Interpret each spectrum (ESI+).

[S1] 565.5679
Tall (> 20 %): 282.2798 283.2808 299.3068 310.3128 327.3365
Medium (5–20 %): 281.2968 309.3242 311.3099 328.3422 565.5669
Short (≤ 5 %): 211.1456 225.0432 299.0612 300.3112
Likely N-[2-(hexadecanoylamino)ethyl]octadecanamide, CCCCCCCCCCCCCCCCCC(=O)NCCNC(=O)CCCCCCCCCCCCCCC or a close isomer (C36H72N2O2, [M+H]+). Estimated probability 0.73. RT = 618 s.
Annotated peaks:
  m/z 281.2968 C18H37N2+
  m/z 282.2798 C18H36NO+
  m/z 299.3068 C18H39N2O+
  m/z 310.3128 C20H40NO+
  m/z 327.3365 C20H43N2O+
  m/z 565.5669 C36H73N2O2+ (precursor)
Chance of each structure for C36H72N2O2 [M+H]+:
  N-[2-(hexadecanoylamino)ethyl]octadecanamide, CCCCCCCCCCCCCCCCCC(=O)NCCNC(=O)CCCCCCCCCCCCCCC: 0.73
  not listed: 0.27

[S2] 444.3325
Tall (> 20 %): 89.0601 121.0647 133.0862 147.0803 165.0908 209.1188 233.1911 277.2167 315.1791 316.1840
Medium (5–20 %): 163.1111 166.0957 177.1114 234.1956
Tentatively CC(C)(C)CC(C)(C)c1ccc(OCCOCCOCCOCCOCCO)cc1 (C24H42O6, [M+NH4]+). Class: Benzene and substituted derivatives. Estimated probability 0.68. RT = 623 s.
Annotated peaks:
  m/z 121.0647 C8H9O+
  m/z 163.1111 C11H15O+
  m/z 209.1188 C12H17O3+
  m/z 233.1911 C16H25O+
  m/z 315.1791 C16H27O6+
Chance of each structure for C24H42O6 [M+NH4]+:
  CC(C)(C)CC(C)(C)c1ccc(OCCOCCOCCOCCOCCO)cc1: 0.68
  CCCCCC(C)(C)c1ccc(OCCOCCOCCOCCOCCO)cc1: 0.04
  not listed: 0.28

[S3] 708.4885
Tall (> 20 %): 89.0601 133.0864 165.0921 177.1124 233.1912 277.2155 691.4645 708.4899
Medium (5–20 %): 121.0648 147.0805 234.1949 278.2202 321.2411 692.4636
Tentatively Octoxynol-11, CC(C)(C)CC(C)(C)c1ccc(OCCOCCOCCOCCOCCOCCOCCOCCOCCOCCOCCO)cc1 or a related isomer (C36H66O12, [M+NH4]+). Estimated probability 0.51. RT = 639 s.
Annotated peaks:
  m/z 89.0601 C4H9O2+
  m/z 121.0648 C8H9O+
  m/z 233.1912 C16H25O+
  m/z 277.2155 C18H29O2+
  m/z 321.2411 C20H33O3+
  m/z 691.4645 C36H67O12+ loss of NH3
  m/z 692.4636 C35H66NO12+ loss of CH4
  m/z 708.4899 C36H70NO12+ (precursor)
Chance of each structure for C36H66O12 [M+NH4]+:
  Octoxynol-11, CC(C)(C)CC(C)(C)c1ccc(OCCOCCOCCOCCOCCOCCOCCOCCOCCOCCOCCO)cc1: 0.32
  CCCCCCCCc1ccc(OCCOCCOCCOCCOCCOCCOCCOCCOCCOCCOCCO)cc1: 0.11
  not listed: 0.57

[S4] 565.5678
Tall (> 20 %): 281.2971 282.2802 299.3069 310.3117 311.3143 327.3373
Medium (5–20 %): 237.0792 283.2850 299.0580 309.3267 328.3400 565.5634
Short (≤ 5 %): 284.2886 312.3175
Likely N-[2-(hexadecanoylamino)ethyl]octadecanamide, CCCCCCCCCCCCCCCCCC(=O)NCCNC(=O)CCCCCCCCCCCCCCC or a close isomer (C36H72N2O2, [M+H]+). Estimated probability 0.72. RT = 649 s.
Annotated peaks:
  m/z 281.2971 C18H37N2+
  m/z 282.2802 C18H36NO+
  m/z 299.3069 C18H39N2O+
  m/z 309.3267 C20H41N2+
  m/z 310.3117 C20H40NO+
  m/z 327.3373 C20H43N2O+
  m/z 565.5634 C36H73N2O2+ (precursor)
Chance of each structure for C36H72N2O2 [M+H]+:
  N-[2-(hexadecanoylamino)ethyl]octadecanamide, CCCCCCCCCCCCCCCCCC(=O)NCCNC(=O)CCCCCCCCCCCCCCC: 0.72
  not listed: 0.28

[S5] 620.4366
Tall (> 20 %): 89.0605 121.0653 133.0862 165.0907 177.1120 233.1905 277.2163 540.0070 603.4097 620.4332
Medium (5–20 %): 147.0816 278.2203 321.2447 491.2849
Tentatively CCCCCCCCc1ccc(OCCOCCOCCOCCOCCOCCOCCOCCOCCO)cc1 or a related isomer (C32H58O10, [M+NH4]+). Class: Benzene and substituted derivatives. Estimated probability 0.52. RT = 656 s.
Annotated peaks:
  m/z 89.0605 C4H9O2+
  m/z 121.0653 C8H9O+
  m/z 233.1905 C16H25O+
  m/z 277.2163 C18H29O2+
  m/z 321.2447 C20H33O3+
  m/z 491.2849 C24H43O10+
  m/z 603.4097 C32H59O10+ loss of NH3
  m/z 620.4332 C32H62NO10+ (precursor)
Chance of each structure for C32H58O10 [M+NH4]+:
  Igepal CA, CC(C)(C)CC(C)(C)c1ccc(OCCOCCOCCOCCOCCOCCOCCOCCOCCO)cc1: 0.30
  CCCCCCCCc1ccc(OCCOCCOCCOCCOCCOCCOCCOCCOCCO)cc1: 0.13
  CC(C)CCCCCc1ccc(OCCOCCOCCOCCOCCOCCOCCOCCOCCO)cc1: 0.04
  not listed: 0.53

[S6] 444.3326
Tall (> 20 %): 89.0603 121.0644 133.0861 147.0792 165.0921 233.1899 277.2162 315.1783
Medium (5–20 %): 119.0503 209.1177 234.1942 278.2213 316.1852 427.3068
Tentatively CC(C)(C)CC(C)(C)c1ccc(OCCOCCOCCOCCOCCO)cc1 (C24H42O6, [M+NH4]+). Estimated probability 0.67. RT = 657 s.
Annotated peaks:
  m/z 119.0503 C8H7O+
  m/z 121.0644 C8H9O+
  m/z 209.1177 C12H17O3+
  m/z 233.1899 C16H25O+
  m/z 315.1783 C16H27O6+
  m/z 427.3068 C24H43O6+ loss of NH3
Chance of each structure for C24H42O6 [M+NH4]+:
  CC(C)(C)CC(C)(C)c1ccc(OCCOCCOCCOCCOCCO)cc1: 0.67
  CCCCCC(C)(C)c1ccc(OCCOCCOCCOCCOCCO)cc1: 0.04
  not listed: 0.29

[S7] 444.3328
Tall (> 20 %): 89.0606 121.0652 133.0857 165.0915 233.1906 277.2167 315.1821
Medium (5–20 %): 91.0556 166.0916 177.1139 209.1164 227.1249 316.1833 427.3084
Tentatively CC(C)(C)CC(C)(C)c1ccc(OCCOCCOCCOCCOCCO)cc1 (C24H42O6, [M+NH4]+). Estimated probability 0.68. RT = 687 s.
Annotated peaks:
  m/z 91.0556 C7H7+
  m/z 121.0652 C8H9O+
  m/z 209.1164 C12H17O3+
  m/z 233.1906 C16H25O+
  m/z 315.1821 C16H27O6+
  m/z 427.3084 C24H43O6+ loss of NH3
Chance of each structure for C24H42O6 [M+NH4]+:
  CC(C)(C)CC(C)(C)c1ccc(OCCOCCOCCOCCOCCO)cc1: 0.68
  CCCCCC(C)(C)c1ccc(OCCOCCOCCOCCOCCO)cc1: 0.04
  not listed: 0.28

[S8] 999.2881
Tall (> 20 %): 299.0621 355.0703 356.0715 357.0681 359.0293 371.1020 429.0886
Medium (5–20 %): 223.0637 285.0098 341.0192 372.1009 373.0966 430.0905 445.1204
Reads as siloxane background ion. Estimated probability 0.95. RT = 690 s

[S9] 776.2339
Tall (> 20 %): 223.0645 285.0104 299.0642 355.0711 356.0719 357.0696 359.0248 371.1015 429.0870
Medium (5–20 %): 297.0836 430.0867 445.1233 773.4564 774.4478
Reads as siloxane background ion. Estimated probability 0.95. RT = 709 s

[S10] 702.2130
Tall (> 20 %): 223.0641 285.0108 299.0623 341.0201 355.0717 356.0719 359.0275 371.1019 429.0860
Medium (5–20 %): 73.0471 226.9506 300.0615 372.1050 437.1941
Reads as siloxane background ion. Estimated probability 0.95. RT = 713 s

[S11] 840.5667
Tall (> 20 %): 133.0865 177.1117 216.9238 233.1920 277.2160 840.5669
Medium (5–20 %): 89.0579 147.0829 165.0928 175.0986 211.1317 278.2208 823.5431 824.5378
Ion formula probably C42H82NO15+. Estimated probability 0.60. RT = 720 s.
Annotated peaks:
  m/z 211.1317 C12H19O3+
  m/z 233.1920 C16H25O+
  m/z 277.2160 C18H29O2+
  m/z 823.5431 C42H79O15+ loss of NH3
  m/z 824.5378 C41H78NO15+ loss of CH4
  m/z 840.5669 C42H82NO15+ (precursor)
Chance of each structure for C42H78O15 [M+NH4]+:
  Triton X-100.14, CC(C)(C)CC(C)(C)c1ccc(OCCOCCOCCOCCOCCOCCOCCOCCOCCOCCOCCOCCOCCOCCO)cc1: 0.07
  CCCCCCCCc1ccc(OCCOCCOCCOCCOCCOCCOCCOCCOCCOCCOCCOCCOCCOCCO)cc1: 0.06
  not listed: 0.87

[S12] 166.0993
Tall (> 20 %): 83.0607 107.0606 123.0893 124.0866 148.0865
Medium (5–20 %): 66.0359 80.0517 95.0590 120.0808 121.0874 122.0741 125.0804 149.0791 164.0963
Small ions: 83.0607 C4H7N2+. RT = 728 s

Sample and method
Acquired on: maXis
Study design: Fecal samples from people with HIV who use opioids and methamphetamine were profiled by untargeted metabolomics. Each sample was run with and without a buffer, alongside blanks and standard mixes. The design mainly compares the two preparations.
Method: C18 RP-UHPLC, Bruker maXis Impact
Run type: blank
Title: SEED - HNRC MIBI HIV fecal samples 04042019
